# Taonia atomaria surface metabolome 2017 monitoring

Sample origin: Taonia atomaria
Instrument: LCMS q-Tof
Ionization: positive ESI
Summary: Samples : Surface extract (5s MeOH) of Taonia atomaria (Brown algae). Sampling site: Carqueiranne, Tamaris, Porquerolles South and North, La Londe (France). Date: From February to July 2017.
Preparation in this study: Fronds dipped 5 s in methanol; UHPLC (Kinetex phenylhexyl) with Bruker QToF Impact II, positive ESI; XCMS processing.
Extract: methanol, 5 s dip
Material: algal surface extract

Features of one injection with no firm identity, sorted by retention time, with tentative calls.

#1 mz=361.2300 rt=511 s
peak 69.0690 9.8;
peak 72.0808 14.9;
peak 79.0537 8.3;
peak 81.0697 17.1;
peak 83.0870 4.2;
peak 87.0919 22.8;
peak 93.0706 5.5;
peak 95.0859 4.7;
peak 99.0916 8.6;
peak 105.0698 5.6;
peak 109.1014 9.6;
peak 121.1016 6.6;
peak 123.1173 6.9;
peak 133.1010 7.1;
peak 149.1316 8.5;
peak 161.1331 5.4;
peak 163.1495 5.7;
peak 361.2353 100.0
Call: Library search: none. Formula candidates: C17H33N2O6+, score 0.45. Fragments with one fitting formula: 161.1331 C12H17+, 149.1316 C11H17+, 133.1010 C10H13+, 123.1173 C9H15+, 121.1016 C9H13+, 109.1014 C8H13+, 105.0698 C8H9+, 99.0916 C5H11N2+, 95.0859 C7H11+, 93.0706 C7H9+, 87.0919 C4H11N2+, 81.0697 C6H9+, 79.0537 C6H7+, 72.0808 C4H10N+, 69.0690 C5H9+.

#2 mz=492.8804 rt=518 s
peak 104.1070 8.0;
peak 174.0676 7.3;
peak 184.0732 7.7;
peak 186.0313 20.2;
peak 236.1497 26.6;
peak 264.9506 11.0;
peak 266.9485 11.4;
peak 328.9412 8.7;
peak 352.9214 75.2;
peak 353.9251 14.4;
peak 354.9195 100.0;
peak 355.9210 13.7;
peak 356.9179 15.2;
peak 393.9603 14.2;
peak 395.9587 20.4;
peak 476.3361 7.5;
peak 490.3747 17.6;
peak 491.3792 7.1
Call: Reads as inorganic or metal-containing ion.

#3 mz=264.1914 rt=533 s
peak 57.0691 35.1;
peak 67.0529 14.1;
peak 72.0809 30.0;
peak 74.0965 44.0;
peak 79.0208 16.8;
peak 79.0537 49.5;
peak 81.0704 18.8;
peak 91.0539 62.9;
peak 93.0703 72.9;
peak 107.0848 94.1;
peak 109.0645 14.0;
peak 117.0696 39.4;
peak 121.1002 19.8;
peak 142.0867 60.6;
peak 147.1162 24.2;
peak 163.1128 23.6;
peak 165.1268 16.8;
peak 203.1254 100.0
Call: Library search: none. No formula scored well. Fragments with one fitting formula: 74.0965 C4H12N+, 72.0809 C4H10N+, 57.0691 C4H9+.

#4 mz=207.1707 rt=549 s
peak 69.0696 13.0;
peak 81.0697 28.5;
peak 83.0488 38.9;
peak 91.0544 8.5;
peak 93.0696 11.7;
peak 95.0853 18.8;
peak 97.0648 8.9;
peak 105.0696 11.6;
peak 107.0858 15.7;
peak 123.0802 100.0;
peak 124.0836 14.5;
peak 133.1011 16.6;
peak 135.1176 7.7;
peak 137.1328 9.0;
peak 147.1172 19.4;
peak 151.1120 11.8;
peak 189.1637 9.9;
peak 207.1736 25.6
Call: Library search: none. No formula scored well. Fragments with one fitting formula: 69.0696 C5H9+.

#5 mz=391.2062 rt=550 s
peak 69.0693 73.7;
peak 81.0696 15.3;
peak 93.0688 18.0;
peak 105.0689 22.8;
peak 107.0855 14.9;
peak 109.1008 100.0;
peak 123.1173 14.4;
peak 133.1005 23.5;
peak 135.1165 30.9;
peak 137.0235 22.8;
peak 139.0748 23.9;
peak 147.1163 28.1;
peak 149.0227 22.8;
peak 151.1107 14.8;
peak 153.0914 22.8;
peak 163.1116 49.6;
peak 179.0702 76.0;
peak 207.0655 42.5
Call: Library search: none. Formula candidates: C22H31O6+, score 0.32. Fragments with one fitting formula: 147.1163 C11H15+, 135.1165 C10H15+, 133.1005 C10H13+, 123.1173 C9H15+, 109.1008 C8H13+, 107.0855 C8H11+, 81.0696 C6H9+, 69.0693 C5H9+.

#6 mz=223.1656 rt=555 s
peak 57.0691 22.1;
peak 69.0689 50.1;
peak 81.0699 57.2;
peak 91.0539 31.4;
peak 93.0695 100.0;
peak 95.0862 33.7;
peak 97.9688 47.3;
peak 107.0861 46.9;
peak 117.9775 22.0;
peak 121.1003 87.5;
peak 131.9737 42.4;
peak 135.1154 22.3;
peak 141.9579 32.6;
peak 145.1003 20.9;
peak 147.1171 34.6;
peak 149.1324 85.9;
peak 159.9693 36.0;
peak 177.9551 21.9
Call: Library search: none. No formula scored well. Fragments with one fitting formula: 69.0689 C5H9+, 57.0691 C4H9+.

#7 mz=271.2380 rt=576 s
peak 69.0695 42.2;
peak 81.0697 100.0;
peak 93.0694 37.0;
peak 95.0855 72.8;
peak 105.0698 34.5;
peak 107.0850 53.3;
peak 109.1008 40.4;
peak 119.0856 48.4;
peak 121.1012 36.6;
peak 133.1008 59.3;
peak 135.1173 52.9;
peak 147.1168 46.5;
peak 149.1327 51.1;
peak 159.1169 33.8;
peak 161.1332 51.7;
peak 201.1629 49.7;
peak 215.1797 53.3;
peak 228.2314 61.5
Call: Ion formula probably C20H31+.
Assigned peaks: 69.0695 C5H9+ | 81.0697 C6H9+ (loss of C14H22) | 93.0694 C7H9+ (loss of C13H22) | 95.0855 C7H11+ (loss of C13H20) | 105.0698 C8H9+ (loss of C12H22) | 107.0850 C8H11+ (loss of C12H20) | 109.1008 C8H13+ (loss of C12H18) | 119.0856 C9H11+ (loss of C11H20) | 121.1012 C9H13+ (loss of C11H18) | 133.1008 C10H13+ (loss of C10H18) | 135.1173 C10H15+ (loss of C10H16) | 147.1168 C11H15+ (loss of C9H16) | 149.1327 C11H17+ (loss of C9H14) | 159.1169 C12H15+ (loss of C8H16) | 161.1332 C12H17+ (loss of C8H14) | 201.1629 C15H21+ (loss of C5H10) | 215.1797 C16H23+ (loss of C4H8)

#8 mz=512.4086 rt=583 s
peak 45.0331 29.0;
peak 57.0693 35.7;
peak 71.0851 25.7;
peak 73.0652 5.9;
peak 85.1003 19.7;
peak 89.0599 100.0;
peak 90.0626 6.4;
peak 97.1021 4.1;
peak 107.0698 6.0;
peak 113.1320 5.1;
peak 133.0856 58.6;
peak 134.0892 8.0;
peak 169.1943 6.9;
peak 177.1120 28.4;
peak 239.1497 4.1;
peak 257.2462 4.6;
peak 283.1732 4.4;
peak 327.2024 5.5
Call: [M+NH4]+ of C26H54O8; a weak lead is Dodecylheptaglycol, CCCCCCCCCCCCOCCOCCOCCOCCOCCOCCOCCO or something close to it. Class: Organooxygen compounds.
Assigned peaks: 45.0331 C2H5O+ | 57.0693 C4H9+ | 71.0851 C5H11+ | 73.0652 C4H9O+ | 85.1003 C6H13+ | 89.0599 C4H9O2+ | 97.1021 C7H13+ | 107.0698 C4H11O3+ | 113.1320 C8H17+ | 133.0856 C6H13O3+ | 169.1943 C12H25+ | 177.1120 C8H17O4+ | 239.1497 C10H23O6+ | 257.2462 C16H33O2+ | 283.1732 C12H27O7+ | 327.2024 C14H31O8+ (loss of C12H27N)
Candidates for C26H54O8 [M+NH4]+, with the chance of each: Dodecylheptaglycol, CCCCCCCCCCCCOCCOCCOCCOCCOCCOCCOCCO, p=51% | not listed, p=49%
